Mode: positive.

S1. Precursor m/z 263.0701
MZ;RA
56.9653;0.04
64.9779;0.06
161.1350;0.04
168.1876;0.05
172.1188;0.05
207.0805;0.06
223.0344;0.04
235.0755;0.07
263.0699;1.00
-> Ion formula probably C17H11O3+. RT = 197 s

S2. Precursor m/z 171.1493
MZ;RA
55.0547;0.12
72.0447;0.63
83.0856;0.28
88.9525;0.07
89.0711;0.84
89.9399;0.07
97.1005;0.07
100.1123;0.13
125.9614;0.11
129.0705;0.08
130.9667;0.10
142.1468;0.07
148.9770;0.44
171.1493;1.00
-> [M+H]+ of C9H18N2O; a weak lead is 3-Cyclohexyl-1,1-dimethylurea, CN(C)C(=O)NC1CCCCC1 or something close to it. RT = 197 s.
Peak formulas, by exact mass: 171.1493 = precursor; 100.1123 = C6H14N+ loss of C3H5NO; 97.1005 = C7H13+ loss of C2H6N2O; 89.0711 = C3H9N2O+ loss of C6H10; 83.0856 = C6H11+ loss of C3H8N2O; 72.0447 = C3H6NO+ loss of C6H13N; 55.0547 = C4H7+ loss of C5H12N2O
Candidates for C9H18N2O [M+H]+, with the chance of each: 3-Cyclohexyl-1,1-dimethylurea, CN(C)C(=O)NC1CCCCC1, p=0.46; other, p=0.54

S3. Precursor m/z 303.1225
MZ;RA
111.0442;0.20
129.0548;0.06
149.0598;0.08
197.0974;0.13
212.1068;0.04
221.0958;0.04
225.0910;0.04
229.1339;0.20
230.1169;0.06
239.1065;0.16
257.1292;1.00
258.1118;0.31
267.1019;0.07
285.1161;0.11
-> Ion formula probably C17H19O5+. This ion alone may not settle the call. Some main peaks are unassigned, so the spectrum may be mixed. RT = 199 s

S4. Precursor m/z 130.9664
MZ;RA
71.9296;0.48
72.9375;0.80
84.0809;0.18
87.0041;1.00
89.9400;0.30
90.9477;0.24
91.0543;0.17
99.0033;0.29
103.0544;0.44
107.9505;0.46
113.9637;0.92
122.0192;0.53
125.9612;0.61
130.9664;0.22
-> Reads as iron adduct ion (FeC2H5NO2+). RT = 201 s

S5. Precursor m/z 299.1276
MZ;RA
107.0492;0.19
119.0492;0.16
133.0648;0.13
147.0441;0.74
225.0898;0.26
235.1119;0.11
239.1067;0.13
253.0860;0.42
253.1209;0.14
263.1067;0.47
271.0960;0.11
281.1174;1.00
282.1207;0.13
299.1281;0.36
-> [M+H]+ of C18H18O4, probably Enterolactone, O=C1OCC(Cc2cccc(O)c2)C1Cc1cccc(O)c1. RT = 202 s.
Peak formulas, by exact mass: 299.1281 = precursor; 281.1174 = C18H17O3+ loss of H2O; 271.0960 = C16H15O4+ loss of C2H4; 263.1067 = C18H15O2+ loss of 2 H2O; 253.0860 = C16H13O3+ loss of C2H6O; 239.1067 = C16H15O2+ loss of C2H4O2; 235.1119 = C17H15O+ loss of CH2O2 + H2O; 147.0441 = C9H7O2+ loss of C9H12O2; 133.0648 = C9H9O+ loss of C9H10O3; 119.0492 = C8H7O+ loss of C10H12O3; 107.0492 = C7H7O+ loss of C11H12O3
Candidates for C18H18O4 [M+H]+, with the chance of each: Enterolactone, O=C1OCC(Cc2cccc(O)c2)C1Cc1cccc(O)c1, p=0.74; other, p=0.26

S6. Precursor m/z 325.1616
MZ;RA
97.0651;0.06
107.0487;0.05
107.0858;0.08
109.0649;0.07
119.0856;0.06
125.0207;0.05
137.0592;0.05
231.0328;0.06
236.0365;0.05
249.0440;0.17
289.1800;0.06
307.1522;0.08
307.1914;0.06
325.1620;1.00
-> Ion formula probably C15H26NaO6+. This scan alone may not settle the call. RT = 202 s

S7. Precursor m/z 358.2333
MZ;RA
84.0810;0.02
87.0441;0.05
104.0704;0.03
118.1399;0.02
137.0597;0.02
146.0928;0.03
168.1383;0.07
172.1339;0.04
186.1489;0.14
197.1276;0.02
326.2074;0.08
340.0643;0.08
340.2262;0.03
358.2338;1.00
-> Ion formula probably C17H32N3O5+. This scan alone may not settle the call. RT = 203 s.
Peak formulas, by exact mass: 358.2338 = precursor; 326.2074 = C16H28N3O4+ loss of CH4O; 186.1489 = C10H20NO2+ loss of C7H12N2O3; 172.1339 = C9H18NO2+ loss of C8H14N2O3; 168.1383 = C10H18NO+ loss of C7H14N2O4; 146.0928 = C5H12N3O2+; 137.0597 = C8H9O2+; 104.0704 = C4H10NO2+; 87.0441 = C4H7O2+; 84.0810 = C5H10N+

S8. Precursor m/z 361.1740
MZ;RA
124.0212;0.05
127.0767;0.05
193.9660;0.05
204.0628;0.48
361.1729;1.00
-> Ion formula probably C17H26N2NaO5+. This scan alone may not settle the call. RT = 204 s.
Peak formulas, by exact mass: 361.1729 = precursor; 204.0628 = C9H11NNaO3+ loss of C8H15NO2

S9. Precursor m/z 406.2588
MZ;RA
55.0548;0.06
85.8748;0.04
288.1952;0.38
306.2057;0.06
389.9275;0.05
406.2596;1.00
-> Ion formula probably C23H36NO5+. This scan alone may not settle the call. RT = 205 s.
Peak formulas, by exact mass: 406.2596 = precursor; 306.2057 = C18H28NO3+ loss of C5H8O2; 288.1952 = C18H26NO2+ loss of C5H10O3; 55.0548 = C4H7+

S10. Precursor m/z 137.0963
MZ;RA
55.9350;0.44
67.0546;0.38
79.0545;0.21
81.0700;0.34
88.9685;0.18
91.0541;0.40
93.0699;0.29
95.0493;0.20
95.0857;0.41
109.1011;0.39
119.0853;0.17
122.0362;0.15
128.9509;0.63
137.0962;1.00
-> Ion formula C9H13O+; adduct and structure open. RT = 206 s.
Peak formulas, by exact mass: 137.0962 = precursor; 119.0853 = C9H11+ loss of H2O; 109.1011 = C8H13+ loss of CO; 95.0857 = C7H11+ loss of C2H2O; 95.0493 = C6H7O+ loss of C3H6; 93.0699 = C7H9+ loss of C2H4O; 91.0541 = C7H7+ loss of C2H6O; 81.0700 = C6H9+ loss of C3H4O; 79.0545 = C6H7+ loss of C3H6O; 67.0546 = C5H7+ loss of C4H6O

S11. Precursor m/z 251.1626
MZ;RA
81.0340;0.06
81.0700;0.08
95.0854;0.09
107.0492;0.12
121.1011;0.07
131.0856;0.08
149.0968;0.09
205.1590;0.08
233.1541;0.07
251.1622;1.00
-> Ion formula probably C13H24NaO3+. This scan alone may not settle the call. RT = 207 s.
Peak formulas, by exact mass: 251.1622 = precursor; 149.0968 = C10H13O+ loss of C3H11NaO2; 131.0856 = C10H11+ loss of C3H13NaO3; 121.1011 = C9H13+ loss of C4H11NaO3; 107.0492 = C7H7O+ loss of C6H17NaO2; 95.0854 = C7H11+ loss of C6H13NaO3; 81.0700 = C6H9+ loss of C7H15NaO3; 81.0340 = C5H5O+ loss of C8H19NaO2
Candidates for C13H24O3 [M+Na]+, with the chance of each: menthyl lactate, CC1CCC(C(C)C)C(OC(=O)C(C)O)C1, p=0.21; other, p=0.79

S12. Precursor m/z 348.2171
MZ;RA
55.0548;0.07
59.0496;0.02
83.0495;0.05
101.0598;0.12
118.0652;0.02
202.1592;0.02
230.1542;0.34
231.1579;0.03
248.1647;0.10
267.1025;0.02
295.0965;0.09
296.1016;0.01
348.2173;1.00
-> Ion formula probably C20H30NO4+. RT = 210 s.
Peak formulas, by exact mass: 348.2173 = precursor; 248.1647 = C15H22NO2+ loss of C5H8O2; 230.1542 = C15H20NO+ loss of C5H10O3; 202.1592 = C14H20N+ loss of C6H10O4; 118.0652 = C8H8N+; 101.0598 = C5H9O2+; 83.0495 = C5H7O+; 59.0496 = C3H7O+; 55.0548 = C4H7+
Candidates for C20H30NO4 [M]+, with the chance of each: O=C(O)CCCCCCCC=Cc1cccc[n+]1CCCCC(=O)O (in silico), p=0.13; O=C(O)CCCCCCCC=Cc1ccc[n+](CCCCC(=O)O)c1 (in silico), p=0.04; other, p=0.83

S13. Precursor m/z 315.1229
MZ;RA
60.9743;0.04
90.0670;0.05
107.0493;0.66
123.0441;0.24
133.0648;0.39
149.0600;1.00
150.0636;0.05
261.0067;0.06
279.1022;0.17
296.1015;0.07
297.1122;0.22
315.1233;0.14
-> Ion C18H19O5+, likely [M+H]+ of C18H18O5; structure open. Class: Furanoid lignans. RT = 212 s.
Peak formulas, by exact mass: 315.1233 = precursor; 297.1122 = C18H17O4+ loss of H2O; 279.1022 = C18H15O3+ loss of 2 H2O; 149.0600 = C9H9O2+ loss of C9H10O3; 133.0648 = C9H9O+ loss of C9H10O4; 123.0441 = C7H7O2+ loss of C11H12O3; 107.0493 = C7H7O+
Candidates for C18H18O5 [M+H]+, with the chance of each: 4-Hydroxyenterolactone, O=C1OCC(Cc2cccc(O)c2)C1Cc1ccc(O)c(O)c1, p=0.23; 4'-Hydroxyenterolactone, O=C1OCC(Cc2ccc(O)c(O)c2)C1Cc1cccc(O)c1, p=0.20; 5-Hydroxyenterolactone, O=C1OCC(Cc2cccc(O)c2)C1Cc1cc(O)cc(O)c1, p=0.06; 2'-Hydroxyenterolactone, O=C1OCC(Cc2cccc(O)c2O)C1Cc1cccc(O)c1, p=0.05; other, p=0.46

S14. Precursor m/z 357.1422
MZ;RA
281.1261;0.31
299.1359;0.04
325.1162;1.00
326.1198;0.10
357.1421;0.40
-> Ion C17H22N2NaO5+, likely [M+Na]+ of C17H22N2O5; structure open. Class: Carboxylic acids and derivatives. RT = 214 s.
Peak formulas, by exact mass: 357.1421 = precursor; 325.1162 = C16H18N2NaO4+ loss of CH4O; 281.1261 = C15H18N2NaO2+ loss of C2H4O3

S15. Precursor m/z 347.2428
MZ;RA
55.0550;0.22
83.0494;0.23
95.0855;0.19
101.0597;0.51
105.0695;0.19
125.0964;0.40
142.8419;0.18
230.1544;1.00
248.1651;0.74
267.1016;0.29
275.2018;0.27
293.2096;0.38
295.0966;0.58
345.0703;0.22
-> Ion formula probably C18H35O6+. This scan alone may not settle the call. RT = 215 s

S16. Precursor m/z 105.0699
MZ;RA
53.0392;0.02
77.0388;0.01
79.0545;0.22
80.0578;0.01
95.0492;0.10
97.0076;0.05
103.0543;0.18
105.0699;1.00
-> Ion formula C8H9+; adduct and structure open. RT = 216 s

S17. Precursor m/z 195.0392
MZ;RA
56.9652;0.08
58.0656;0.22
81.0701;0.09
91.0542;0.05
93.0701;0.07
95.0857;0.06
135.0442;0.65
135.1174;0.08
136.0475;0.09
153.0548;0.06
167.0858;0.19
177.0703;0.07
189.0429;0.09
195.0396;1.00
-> Unknown. RT = 216 s

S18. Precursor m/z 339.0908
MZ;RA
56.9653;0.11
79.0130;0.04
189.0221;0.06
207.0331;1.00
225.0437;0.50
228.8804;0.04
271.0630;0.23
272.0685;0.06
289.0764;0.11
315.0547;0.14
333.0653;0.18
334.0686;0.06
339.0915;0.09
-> Reads as siloxane background ion. RT = 217 s

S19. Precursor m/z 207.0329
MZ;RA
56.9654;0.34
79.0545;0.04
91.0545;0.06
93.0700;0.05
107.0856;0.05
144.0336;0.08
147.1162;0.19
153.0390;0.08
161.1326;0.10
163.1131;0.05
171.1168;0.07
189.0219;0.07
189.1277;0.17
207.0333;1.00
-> Precursor loses H2O to 189.0219. Low-mass fragments fit 91.0545 C7H7+, 79.0545 C6H7+. Commonly read as 91.0545 (benzyl or tropylium), though other structures fit. RT = 217 s

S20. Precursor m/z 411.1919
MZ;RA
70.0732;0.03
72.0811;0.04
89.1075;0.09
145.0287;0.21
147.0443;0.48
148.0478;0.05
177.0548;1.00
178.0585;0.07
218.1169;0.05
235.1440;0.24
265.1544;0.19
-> [M+H]+ of C23H26N2O5, probably COc1cc(C=CC(=O)NCCCCNC(=O)C=Cc2ccc(O)cc2)ccc1O. Class: Cinnamic acids and derivatives. RT = 217 s.
Peak formulas, by exact mass: 265.1544 = C14H21N2O3+ loss of C9H6O2; 235.1440 = C13H19N2O2+ loss of C10H8O3; 218.1169 = C13H16NO2+ loss of C10H11NO3; 177.0548 = C10H9O3+ feruloyl acylium; 147.0443 = C9H7O2+ coumaroyl acylium; 145.0287 = C9H5O2+; 89.1075 = C4H13N2+
Candidates for C23H26N2O5 [M+H]+, with the chance of each: COc1cc(C=CC(=O)NCCCCNC(=O)C=Cc2ccc(O)cc2)ccc1O, p=0.72; Coumaroyl feruloylputrescine, COc1cc(C=CC(=O)N(CCCCN)C(=O)C=Cc2ccc(O)cc2)ccc1O, p=0.04; other, p=0.24

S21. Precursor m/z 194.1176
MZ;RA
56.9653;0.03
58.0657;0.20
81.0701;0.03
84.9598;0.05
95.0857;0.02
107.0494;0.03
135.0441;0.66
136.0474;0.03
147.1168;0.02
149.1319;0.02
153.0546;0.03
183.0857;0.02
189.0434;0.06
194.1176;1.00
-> Tentatively (4-carboxyphenyl)methyl-trimethylazanium, C[N+](C)(C)Cc1ccc(C(=O)O)cc1 (C11H16NO2, [M]+). RT = 218 s.
Peak formulas, by exact mass: 194.1176 = precursor; 135.0441 = C8H7O2+ loss of C3H9N; 81.0701 = C6H9+ loss of C5H7NO2; 58.0657 = C3H8N+ loss of C8H8O2
Candidates for C11H16NO2 [M]+, with the chance of each: (4-carboxyphenyl)methyl-trimethylazanium, C[N+](C)(C)Cc1ccc(C(=O)O)cc1, p=0.55; (3-carboxyphenyl)methyl-trimethylazanium, C[N+](C)(C)Cc1cccc(C(=O)O)c1, p=0.06; other, p=0.39

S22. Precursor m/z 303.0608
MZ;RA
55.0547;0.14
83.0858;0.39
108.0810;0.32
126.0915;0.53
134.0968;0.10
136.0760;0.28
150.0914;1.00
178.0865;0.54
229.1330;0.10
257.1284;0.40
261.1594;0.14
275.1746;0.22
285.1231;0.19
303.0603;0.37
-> Low-mass fragments fit 136.0760 C8H10NO+, 108.0810 C7H10N+, 83.0858 C6H11+, 55.0547 C4H7+. Commonly read as 136.0760 (tyrosine immonium), though other structures fit. RT = 218 s

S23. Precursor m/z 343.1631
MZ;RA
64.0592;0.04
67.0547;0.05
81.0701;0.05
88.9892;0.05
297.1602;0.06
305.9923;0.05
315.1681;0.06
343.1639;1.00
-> Ion formula probably C17H24N2NaO4+. RT = 220 s

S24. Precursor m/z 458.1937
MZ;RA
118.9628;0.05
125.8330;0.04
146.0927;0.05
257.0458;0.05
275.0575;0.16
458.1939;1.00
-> Low-mass fragments fit 146.0927 C5H12N3O2+. Tentative formulas, best first: C24H24N7O3+ 0.14. RT = 221 s

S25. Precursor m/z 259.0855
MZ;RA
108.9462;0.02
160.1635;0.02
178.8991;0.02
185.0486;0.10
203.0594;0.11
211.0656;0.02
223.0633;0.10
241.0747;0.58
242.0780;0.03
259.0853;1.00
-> Reads as metal adduct ion. RT = 221 s

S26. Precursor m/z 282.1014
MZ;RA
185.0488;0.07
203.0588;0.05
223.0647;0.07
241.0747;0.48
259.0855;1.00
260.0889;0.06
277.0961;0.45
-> Reads as metal adduct ion. RT = 221 s

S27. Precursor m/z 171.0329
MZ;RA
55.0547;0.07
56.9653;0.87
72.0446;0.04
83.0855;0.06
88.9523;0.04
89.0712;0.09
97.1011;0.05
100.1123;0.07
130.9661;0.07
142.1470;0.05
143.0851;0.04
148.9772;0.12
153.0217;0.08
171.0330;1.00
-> Low-mass fragments fit 55.0547 C4H7+. RT = 222 s

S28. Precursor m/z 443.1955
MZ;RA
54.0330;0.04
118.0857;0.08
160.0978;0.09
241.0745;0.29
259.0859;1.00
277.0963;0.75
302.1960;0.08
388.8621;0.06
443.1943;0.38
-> Tentative formulas, best first: C19H31N4O6S+ 0.17. RT = 222 s

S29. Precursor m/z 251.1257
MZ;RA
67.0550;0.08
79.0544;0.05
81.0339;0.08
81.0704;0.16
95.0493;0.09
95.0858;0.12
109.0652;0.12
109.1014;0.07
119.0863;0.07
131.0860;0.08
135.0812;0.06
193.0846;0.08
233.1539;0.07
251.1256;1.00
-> Ion C12H20NaO4+, likely [M+Na]+ of C12H20O4; structure open. RT = 223 s.
Peak formulas, by exact mass: 251.1256 = precursor; 193.0846 = C9H14NaO3+ loss of C3H6O; 135.0812 = C9H11O+ loss of C3H9NaO3; 131.0860 = C10H11+ loss of C2H9NaO4; 119.0863 = C9H11+ loss of C3H9NaO4; 109.1014 = C8H13+ loss of C4H7NaO4; 109.0652 = C7H9O+ loss of C5H11NaO3; 95.0858 = C7H11+ loss of C5H9NaO4; 95.0493 = C6H7O+ loss of C6H13NaO3; 81.0704 = C6H9+ loss of C6H11NaO4; 81.0339 = C5H5O+ loss of C7H15NaO3; 79.0544 = C6H7+ loss of C6H13NaO4; 67.0550 = C5H7+ loss of C7H13NaO4

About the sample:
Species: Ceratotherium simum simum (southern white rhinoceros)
MS platform: Q Exactive
Study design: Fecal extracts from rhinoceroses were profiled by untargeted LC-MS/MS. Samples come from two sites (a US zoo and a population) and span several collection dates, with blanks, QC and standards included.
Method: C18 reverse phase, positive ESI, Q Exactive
Health: healthy
Setting: zoo
Latitude and longitude as deposited: 32.88 N, 117.23 W
Sex: female
Material: feces
Extract: methanol-water (1:1)
Study: SD Zoo - Rhino fecal samples 2019
